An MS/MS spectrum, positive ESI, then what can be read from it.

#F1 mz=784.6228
59.0038 9
60.0546 9
197.9444 11
264.8183 11
339.2872 24
352.9690 12
392.2913 25 C20H43NO4P+
393.3362 100 C25H45O3+
ID: Ion formula probably C45H87NO7P+. Class: Glycerophospholipids. Estimated probability 0.79.

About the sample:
Species: Homo sapiens
Acquired on: Thermo Q Exactive Orbitrap
Extract: butanol-methanol 1:1
Genotype: wild type control
Material: prostate cancer cells
Strain: 22Rv1
Run details: chromatography: Reversed phase; Acquity CSH C18 (100 x 2.1mm, 1.7um); condition: 22rv1_CTL
Project: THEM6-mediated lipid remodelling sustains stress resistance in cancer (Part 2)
